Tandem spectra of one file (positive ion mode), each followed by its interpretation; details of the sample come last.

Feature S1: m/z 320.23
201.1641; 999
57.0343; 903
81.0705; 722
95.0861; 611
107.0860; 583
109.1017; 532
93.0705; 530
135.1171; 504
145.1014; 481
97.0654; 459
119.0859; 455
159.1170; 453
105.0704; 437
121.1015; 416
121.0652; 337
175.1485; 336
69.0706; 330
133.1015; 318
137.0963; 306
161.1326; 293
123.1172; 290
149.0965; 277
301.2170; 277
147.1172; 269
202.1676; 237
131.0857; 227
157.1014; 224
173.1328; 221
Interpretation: Ion C20H31O3+, likely [M+H]+ of C20H30O3; structure open. The selected precursor is its M+1 isotope peak. Confidence 0.86. Elutes at 410 s.

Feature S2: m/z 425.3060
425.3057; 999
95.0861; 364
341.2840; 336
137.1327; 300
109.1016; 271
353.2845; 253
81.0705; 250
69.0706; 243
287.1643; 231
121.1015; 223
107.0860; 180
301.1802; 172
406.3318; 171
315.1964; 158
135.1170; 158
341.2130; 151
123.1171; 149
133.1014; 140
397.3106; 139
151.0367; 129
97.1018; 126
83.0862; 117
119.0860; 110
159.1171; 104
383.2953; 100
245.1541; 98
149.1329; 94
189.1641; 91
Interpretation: Small ions: 159.1171 C12H15+, 149.1329 C11H17+, 137.1327 C10H17+, 119.0860 C9H11+, 109.1016 C8H13+, 107.0860 C8H11+, 97.1018 C7H13+, 95.0861 C7H11+, 83.0862 C6H11+, 81.0705 C6H9+, 69.0706 C5H9+. Formula: undetermined. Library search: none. Elutes at 410 s.

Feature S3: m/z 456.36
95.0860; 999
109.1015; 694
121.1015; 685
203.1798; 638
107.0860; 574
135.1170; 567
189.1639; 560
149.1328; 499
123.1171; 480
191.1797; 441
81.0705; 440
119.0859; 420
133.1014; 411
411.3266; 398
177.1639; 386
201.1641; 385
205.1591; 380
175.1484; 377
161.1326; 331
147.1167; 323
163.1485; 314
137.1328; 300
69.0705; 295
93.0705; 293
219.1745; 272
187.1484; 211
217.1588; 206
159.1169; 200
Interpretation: Small ions: 163.1485 C12H19+, 161.1326 C12H17+, 159.1169 C12H15+, 149.1328 C11H17+, 137.1328 C10H17+, 119.0859 C9H11+, 109.1015 C8H13+, 107.0860 C8H11+, 95.0860 C7H11+, 93.0705 C7H9+, 81.0705 C6H9+, 69.0705 C5H9+. Formula: undetermined. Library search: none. Elutes at 411 s.

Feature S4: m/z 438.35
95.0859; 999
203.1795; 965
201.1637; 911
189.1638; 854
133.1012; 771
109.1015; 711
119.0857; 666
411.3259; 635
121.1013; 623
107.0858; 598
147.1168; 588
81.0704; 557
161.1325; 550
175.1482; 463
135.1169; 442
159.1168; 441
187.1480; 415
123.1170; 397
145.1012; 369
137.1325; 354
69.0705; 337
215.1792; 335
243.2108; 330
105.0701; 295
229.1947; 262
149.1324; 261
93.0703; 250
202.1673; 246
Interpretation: Small ions: 161.1325 C12H17+, 159.1168 C12H15+, 149.1324 C11H17+, 145.1012 C11H13+, 137.1325 C10H17+, 119.0857 C9H11+, 109.1015 C8H13+, 107.0858 C8H11+, 105.0701 C8H9+, 95.0859 C7H11+, 93.0703 C7H9+, 81.0704 C6H9+, 69.0705 C5H9+. Formula: undetermined. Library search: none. Elutes at 412 s.

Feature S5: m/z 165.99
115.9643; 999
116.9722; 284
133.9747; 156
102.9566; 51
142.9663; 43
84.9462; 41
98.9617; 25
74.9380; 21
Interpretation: Likely inorganic or metal-containing ion. Confidence 0.80. Elutes at 412 s.

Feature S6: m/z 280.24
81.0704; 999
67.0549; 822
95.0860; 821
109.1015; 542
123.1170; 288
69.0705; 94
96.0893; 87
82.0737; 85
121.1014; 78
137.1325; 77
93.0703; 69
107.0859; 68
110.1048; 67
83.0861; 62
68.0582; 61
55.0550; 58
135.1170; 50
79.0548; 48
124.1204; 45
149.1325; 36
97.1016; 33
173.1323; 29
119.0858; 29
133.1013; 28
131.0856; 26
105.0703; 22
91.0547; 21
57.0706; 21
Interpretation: Small ions: 137.1325 C10H17+, 109.1015 C8H13+, 107.0859 C8H11+, 95.0860 C7H11+, 93.0703 C7H9+, 83.0861 C6H11+, 81.0704 C6H9+, 69.0705 C5H9+, 67.0549 C5H7+, 55.0550 C4H7+. Formula: undetermined. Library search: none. Elutes at 414 s.

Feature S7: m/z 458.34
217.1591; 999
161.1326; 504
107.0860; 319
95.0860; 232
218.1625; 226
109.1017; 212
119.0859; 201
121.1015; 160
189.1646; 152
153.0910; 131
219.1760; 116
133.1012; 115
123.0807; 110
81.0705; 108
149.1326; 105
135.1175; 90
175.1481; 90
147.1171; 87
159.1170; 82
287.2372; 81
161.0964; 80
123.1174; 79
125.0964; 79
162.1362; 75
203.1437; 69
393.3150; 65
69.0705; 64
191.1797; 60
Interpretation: Small ions: 161.1326 C12H17+, 159.1170 C12H15+, 149.1326 C11H17+, 125.0964 C8H13O+, 123.0807 C8H11O+, 119.0859 C9H11+, 109.1017 C8H13+, 107.0860 C8H11+, 95.0860 C7H11+, 81.0705 C6H9+, 69.0705 C5H9+. Formula: undetermined. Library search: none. Elutes at 416 s.

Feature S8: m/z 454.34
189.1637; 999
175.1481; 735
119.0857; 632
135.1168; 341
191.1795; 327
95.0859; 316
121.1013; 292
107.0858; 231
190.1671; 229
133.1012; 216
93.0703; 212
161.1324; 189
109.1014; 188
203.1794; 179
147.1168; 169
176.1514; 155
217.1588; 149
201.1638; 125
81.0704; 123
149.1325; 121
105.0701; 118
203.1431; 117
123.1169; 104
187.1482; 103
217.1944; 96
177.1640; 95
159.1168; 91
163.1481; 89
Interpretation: [M+H]+ of C30H44O3; a weak lead is CC(C)=C1CCC2(C)C1CCC1(C)C2C(=O)C=C2C3CC(C)(C(=O)O)CCC3(C)CCC21C or something close to it. Likely class: Prenol lipids. The selected precursor is its M+1 isotope peak. Confidence 0.50. Elutes at 417 s.

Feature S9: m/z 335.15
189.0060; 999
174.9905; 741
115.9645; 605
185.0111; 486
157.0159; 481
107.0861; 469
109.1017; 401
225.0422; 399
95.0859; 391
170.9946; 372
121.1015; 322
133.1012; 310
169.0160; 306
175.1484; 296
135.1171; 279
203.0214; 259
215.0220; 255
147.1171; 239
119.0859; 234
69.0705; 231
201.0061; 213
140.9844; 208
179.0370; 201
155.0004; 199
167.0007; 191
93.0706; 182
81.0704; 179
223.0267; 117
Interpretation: Probably not a sample metabolite as such: nickel adduct ion, NiC16H27N3O+. A better scan would help confirm this. Confidence 0.82. Elutes at 418 s.

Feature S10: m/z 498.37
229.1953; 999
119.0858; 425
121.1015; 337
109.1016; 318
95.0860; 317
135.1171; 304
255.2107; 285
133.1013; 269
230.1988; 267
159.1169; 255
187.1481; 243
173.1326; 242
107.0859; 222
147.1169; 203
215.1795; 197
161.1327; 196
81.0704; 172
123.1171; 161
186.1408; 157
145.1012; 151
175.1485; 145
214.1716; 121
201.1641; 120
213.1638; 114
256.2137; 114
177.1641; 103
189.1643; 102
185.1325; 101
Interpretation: Small ions: 173.1326 C13H17+, 161.1327 C12H17+, 159.1169 C12H15+, 145.1012 C11H13+, 119.0858 C9H11+, 109.1016 C8H13+, 107.0859 C8H11+, 95.0860 C7H11+, 81.0704 C6H9+. Formula: undetermined. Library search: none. Elutes at 419 s.

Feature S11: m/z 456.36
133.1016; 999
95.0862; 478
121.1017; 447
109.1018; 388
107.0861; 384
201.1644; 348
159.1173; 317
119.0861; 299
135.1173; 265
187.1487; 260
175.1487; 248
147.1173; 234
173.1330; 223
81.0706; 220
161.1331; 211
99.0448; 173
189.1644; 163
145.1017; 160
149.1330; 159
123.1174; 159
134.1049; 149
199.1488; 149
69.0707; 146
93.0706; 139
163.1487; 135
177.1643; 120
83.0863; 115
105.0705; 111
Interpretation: Small ions: 173.1330 C13H17+, 163.1487 C12H19+, 161.1331 C12H17+, 159.1173 C12H15+, 149.1330 C11H17+, 145.1017 C11H13+, 119.0861 C9H11+, 109.1018 C8H13+, 107.0861 C8H11+, 105.0705 C8H9+, 99.0448 C5H7O2+, 95.0862 C7H11+, 93.0706 C7H9+, 83.0863 C6H11+, 81.0706 C6H9+, 69.0707 C5H9+. Formula: undetermined. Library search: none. Elutes at 420 s.

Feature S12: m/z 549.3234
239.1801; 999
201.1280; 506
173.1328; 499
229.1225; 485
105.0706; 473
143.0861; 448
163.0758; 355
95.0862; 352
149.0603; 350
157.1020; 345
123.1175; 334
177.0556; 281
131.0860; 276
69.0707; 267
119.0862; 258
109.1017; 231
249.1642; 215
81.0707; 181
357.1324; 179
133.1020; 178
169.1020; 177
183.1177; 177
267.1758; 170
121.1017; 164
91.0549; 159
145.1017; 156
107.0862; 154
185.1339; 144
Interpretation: Small ions: 173.1328 C13H17+, 169.1020 C13H13+, 157.1020 C12H13+, 145.1017 C11H13+, 143.0861 C11H11+, 131.0860 C10H11+, 119.0862 C9H11+, 109.1017 C8H13+, 107.0862 C8H11+, 105.0706 C8H9+, 95.0862 C7H11+, 91.0549 C7H7+, 81.0707 C6H9+, 69.0707 C5H9+. Often a marker: 91.0549 (benzyl or tropylium); isomers are possible. Formula: undetermined. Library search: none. Elutes at 421 s.

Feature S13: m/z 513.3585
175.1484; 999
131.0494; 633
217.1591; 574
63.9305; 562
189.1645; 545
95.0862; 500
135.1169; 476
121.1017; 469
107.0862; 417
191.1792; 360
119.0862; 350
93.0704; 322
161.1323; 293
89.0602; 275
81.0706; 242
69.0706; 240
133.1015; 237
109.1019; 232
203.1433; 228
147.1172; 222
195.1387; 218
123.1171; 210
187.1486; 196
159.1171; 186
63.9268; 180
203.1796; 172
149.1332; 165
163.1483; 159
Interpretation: Small ions: 163.1483 C12H19+, 161.1323 C12H17+, 159.1171 C12H15+, 149.1332 C11H17+, 119.0862 C9H11+, 109.1019 C8H13+, 107.0862 C8H11+, 95.0862 C7H11+, 93.0704 C7H9+, 89.0602 C4H9O2+, 81.0706 C6H9+, 69.0706 C5H9+. Often a marker: 89.0602 (polyethylene glycol unit); isomers are possible. Formula: undetermined. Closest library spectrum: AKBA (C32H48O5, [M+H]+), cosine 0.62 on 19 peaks; too weak to name it. Elutes at 422 s.

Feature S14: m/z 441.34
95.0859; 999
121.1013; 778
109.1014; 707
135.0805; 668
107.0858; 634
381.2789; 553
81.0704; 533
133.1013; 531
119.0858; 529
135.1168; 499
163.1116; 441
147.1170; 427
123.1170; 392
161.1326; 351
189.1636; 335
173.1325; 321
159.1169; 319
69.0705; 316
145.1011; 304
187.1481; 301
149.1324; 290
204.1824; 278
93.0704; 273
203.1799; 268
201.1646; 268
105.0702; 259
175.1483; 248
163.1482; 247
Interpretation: Small ions: 173.1325 C13H17+, 163.1482 C12H19+, 161.1326 C12H17+, 159.1169 C12H15+, 149.1324 C11H17+, 145.1011 C11H13+, 119.0858 C9H11+, 109.1014 C8H13+, 107.0858 C8H11+, 105.0702 C8H9+, 95.0859 C7H11+, 93.0704 C7H9+, 81.0704 C6H9+, 69.0705 C5H9+. Formula: undetermined. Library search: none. Elutes at 423 s.

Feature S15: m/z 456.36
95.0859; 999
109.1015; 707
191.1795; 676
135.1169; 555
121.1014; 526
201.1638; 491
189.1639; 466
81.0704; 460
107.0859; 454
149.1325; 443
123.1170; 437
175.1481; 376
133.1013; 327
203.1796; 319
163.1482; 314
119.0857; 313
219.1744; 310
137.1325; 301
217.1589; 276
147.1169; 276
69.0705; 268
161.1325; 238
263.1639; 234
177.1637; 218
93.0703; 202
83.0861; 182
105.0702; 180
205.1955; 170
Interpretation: Small ions: 163.1482 C12H19+, 161.1325 C12H17+, 149.1325 C11H17+, 137.1325 C10H17+, 119.0857 C9H11+, 109.1015 C8H13+, 107.0859 C8H11+, 105.0702 C8H9+, 95.0859 C7H11+, 93.0703 C7H9+, 83.0861 C6H11+, 81.0704 C6H9+, 69.0705 C5H9+. Formula: undetermined. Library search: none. Elutes at 425 s.

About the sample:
Organism: Euphorbiaceae
Instrument: Q-Exactive Plus
Preparation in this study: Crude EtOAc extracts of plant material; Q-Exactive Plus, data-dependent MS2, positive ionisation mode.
Extract: ethyl acetate
Material: plant crude extract
Method: Q-Exactive Plus, ddMS2, positive mode
Setting: New Caledonia
Data set: New Caledonian Euphorbiaceae part1
